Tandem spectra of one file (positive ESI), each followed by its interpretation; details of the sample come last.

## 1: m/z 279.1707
strong [> 15 %] | 86.0965 [C5H12N+],120.0809 [C8H10N+]
weak [≤ 15 %] | 87.0997,121.0843,166.0864 [C9H12NO2+],167.0898,233.1653,279.1706 [C15H23N2O3+ (precursor)]
Assignment: [M+H]+ of C15H22N2O3; a weak lead is H-Leu-Phe-OH, CC(C)CC(N)C(=O)NC(Cc1ccccc1)C(=O)O or something close to it. Confidence 0.53. tR 3.2 min.
Ranked candidates for C15H22N2O3 [M+H]+: H-Leu-Phe-OH, CC(C)CC(N)C(=O)NC(Cc1ccccc1)C(=O)O (0.53) | H-Ile-Phe, CCC(C)C(N)C(=O)NC(Cc1ccccc1)C(=O)O (0.06) | other (0.41)

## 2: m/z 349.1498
strong [> 15 %] | 57.0338 [C3H5O+],117.0546 [C5H9O3+],233.1021 [C10H17O6+]
weak [≤ 15 %] | 61.0287 [C2H5O2+],75.0441 [C3H7O2+],85.0284,113.0598 [C6H9O2+],118.0579,131.0703,152.0410,159.0653 [C7H11O4+],171.0651,173.0471,173.0809 [C8H13O4+],182.0519,191.0915 [C8H15O5+],203.0572,234.1053
Assignment: Ion formula probably C15H25O9+. Confidence 0.85. tR 3.3 min.
Ranked candidates: CC(=O)OCC(O)COCC(COCC(O)COC(C)=O)OC(C)=O as [M+H-H2O]+ (0.17) | O=C(O)CCCC1OC(CCCC(=O)O)OC(CCCC(=O)O)O1 as [M+H]+ (0.05) | other (0.78)

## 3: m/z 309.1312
strong [> 15 %] | 309.1312 [C14H22NaO6+ (precursor)]
weak [≤ 15 %] | 57.0338 [C3H5O+],59.0494 [C3H7O+],75.0441 [C3H7O2+],87.0442 [C4H7O2+],95.0856 [C7H11+],101.0598 [C5H9O2+],113.9638,117.0547 [C5H9O3+],131.9742,135.0031,159.0654 [C7H11O4+],173.0812 [C8H13O4+],182.0120,191.0916 [C8H15O5+],233.1021 [C10H17O6+],245.0303,275.1131
Assignment: [M+Na]+ of C14H22O6; best candidate, uncertain: C=C(C)C(=O)OCCOCCOCCOC(=O)C(=C)C. This ion alone may not settle the call. Confidence 0.50. tR 3.3 min.

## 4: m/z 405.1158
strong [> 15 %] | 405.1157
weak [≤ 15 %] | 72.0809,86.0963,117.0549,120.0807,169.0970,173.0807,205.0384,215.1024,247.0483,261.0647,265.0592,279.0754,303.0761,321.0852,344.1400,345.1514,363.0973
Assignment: Small ions: 120.0807 C8H10N+, 117.0549 C5H9O3+, 86.0963 C5H12N+, 72.0809 C4H10N+. No formula scored well. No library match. tR 3.3 min.

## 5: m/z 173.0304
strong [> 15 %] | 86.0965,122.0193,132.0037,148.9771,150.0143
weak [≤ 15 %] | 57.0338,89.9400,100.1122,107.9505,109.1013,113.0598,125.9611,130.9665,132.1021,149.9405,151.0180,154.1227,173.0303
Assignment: No formula scored well. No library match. tR 3.2 min.

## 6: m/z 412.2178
strong [> 15 %] | 104.1071,117.0547 [C5H9O3+],159.0654 [C7H11O4+],177.0341,184.0735 [C9H12O4+•],219.0447,233.1019 [C10H17O6+],237.0009,251.0710,275.0715,289.0863,349.1074,349.1491 [C15H25O9+],391.1170,404.1373
weak [≤ 15 %] | 57.0338 [C3H5O+],86.0964,120.0808
Assignment: Ion formula probably C17H34NO10+. Confidence 0.86. tR 3.3 min.

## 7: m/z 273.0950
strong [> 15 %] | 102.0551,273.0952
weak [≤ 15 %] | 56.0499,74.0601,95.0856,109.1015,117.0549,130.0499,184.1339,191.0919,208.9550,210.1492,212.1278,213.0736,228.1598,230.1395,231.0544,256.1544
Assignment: Composition C10H18NaO7+; not identified further. This scan alone may not settle the call. tR 3.3 min.

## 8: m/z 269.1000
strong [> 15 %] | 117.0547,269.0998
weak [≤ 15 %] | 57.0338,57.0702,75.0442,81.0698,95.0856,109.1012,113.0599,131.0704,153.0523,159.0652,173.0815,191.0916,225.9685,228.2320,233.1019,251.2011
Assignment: Small ions: 131.0704 C6H11O3+, 117.0547 C5H9O3+, 113.0599 C6H9O2+, 109.1012 C8H13+, 95.0856 C7H11+, 81.0698 C6H9+, 75.0442 C3H7O2+, 57.0702 C4H9+, 57.0338 C3H5O+. No formula scored well. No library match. tR 3.2 min.

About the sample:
Organism or sample type: Baboon
Acquired on: Q Exactive
Study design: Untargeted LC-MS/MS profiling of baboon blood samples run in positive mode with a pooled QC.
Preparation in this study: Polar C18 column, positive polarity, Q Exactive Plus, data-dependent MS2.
Material: blood
Method: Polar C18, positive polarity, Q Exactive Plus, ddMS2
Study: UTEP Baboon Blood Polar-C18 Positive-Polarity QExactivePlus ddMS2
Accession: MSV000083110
